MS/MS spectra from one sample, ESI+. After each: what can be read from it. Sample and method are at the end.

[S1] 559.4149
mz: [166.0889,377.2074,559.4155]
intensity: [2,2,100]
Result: Tentative composition C29H60NaO8+. A better scan would help confirm this. Elutes at 9.8 min.

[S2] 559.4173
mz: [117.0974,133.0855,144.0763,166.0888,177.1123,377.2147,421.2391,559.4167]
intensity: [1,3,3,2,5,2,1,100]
annotation: [null,null,null,null,null,"C16H34NaO8+ loss of C13H26",null,"precursor"]
Result: Ion C29H60NaO8+, likely [M+Na]+ of C29H60O8; structure open. Likely class: Organooxygen compounds. Elutes at 9.9 min.
Candidates for C29H60O8 [M+Na]+, with the chance of each: CCCCCCCCCCCCCOCCOCCOCCOCCOCCOCCOCCOCC 0.36 | CCCCCCCCCCCCCCCOCCOCCOCCOCCOCCOCCOCCO 0.15 | CCCCCCCCCCCCOCCOCCOCCOCCOCCCCCOCCOCCO 0.04 | not listed 0.45

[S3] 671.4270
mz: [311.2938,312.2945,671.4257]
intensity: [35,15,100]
annotation: ["C20H39O2+",null,"precursor"]
Result: Tentative composition C36H65KNaO7+. Another ion of the same compound would help confirm this. Elutes at 10.1 min.

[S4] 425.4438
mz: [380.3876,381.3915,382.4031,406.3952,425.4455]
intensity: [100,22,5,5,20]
annotation: ["C25H50NO+ loss of C2H7N",null,"C25H52NO+ loss of C2H5N",null,"precursor"]
Result: [M+H]+ of C27H56N2O; a weak lead is N-[3-(dimethylamino)propyl]docosanamide, CCCCCCCCCCCCCCCCCCCCCC(=O)NCCCN(C)C or something close to it. Elutes at 10.2 min.
Candidates for C27H56N2O [M+H]+, with the chance of each: N-[3-(dimethylamino)propyl]docosanamide, CCCCCCCCCCCCCCCCCCCCCC(=O)NCCCN(C)C 0.61 | not listed 0.39

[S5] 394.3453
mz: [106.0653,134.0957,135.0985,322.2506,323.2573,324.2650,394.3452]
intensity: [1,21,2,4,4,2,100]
annotation: [null,"C9H12N+",null,"C23H32N+ (piece *C(C)(C)c1ccc(Nc2ccc(C(C)(C)CC(C)(C)C)cc2)cc1)",null,"C23H34N+ (piece *C(C)(C)c1ccc(Nc2ccc(C(C)(C)CC(C)(C)C)cc2)cc1)","precursor"]
Result: [M+H]+ of C28H43N, probably DODPA, CC(C)(C)CC(C)(C)c1ccc(Nc2ccc(C(C)(C)CC(C)(C)C)cc2)cc1. Elutes at 11.9 min.
Candidates for C28H43N [M+H]+, with the chance of each: DODPA, CC(C)(C)CC(C)(C)c1ccc(Nc2ccc(C(C)(C)CC(C)(C)C)cc2)cc1 0.71 | CCCCCC(C)(C)c1ccc(Nc2ccc(C(C)(C)CCCCC)cc2)cc1 0.12 | CCC(C)(C)C(C)(C)c1ccc(Nc2ccc(C(C)(C)C(C)(C)CC)cc2)cc1 0.04 | not listed 0.13

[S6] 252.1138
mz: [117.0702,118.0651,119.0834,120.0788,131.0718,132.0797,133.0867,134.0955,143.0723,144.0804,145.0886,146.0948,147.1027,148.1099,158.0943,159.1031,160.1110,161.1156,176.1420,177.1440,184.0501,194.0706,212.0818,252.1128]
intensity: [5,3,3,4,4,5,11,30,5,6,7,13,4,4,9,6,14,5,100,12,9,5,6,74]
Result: Candidate ion formulas, none certain: C14H19ClNO+ (79% of fragment height). Elutes at 14.2 min.

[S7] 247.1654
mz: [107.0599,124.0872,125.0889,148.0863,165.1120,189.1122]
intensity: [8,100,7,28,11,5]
annotation: ["C6H7N2+ loss of C6H12N4","C6H10N3+ loss of C6H9N3",null,"C8H10N3+ loss of C4H9N3","C8H13N4+ loss of C4H6N2","C10H13N4+ loss of C2H6N2"]
Result: Tentative composition C12H19N6+. Elutes at 14.2 min.

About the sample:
Source given for the study: Homo sapiens
Mass spectrometer: maXis
Material: child mattress dust
Health: asthma
Data set: Mattress Dust
MassIVE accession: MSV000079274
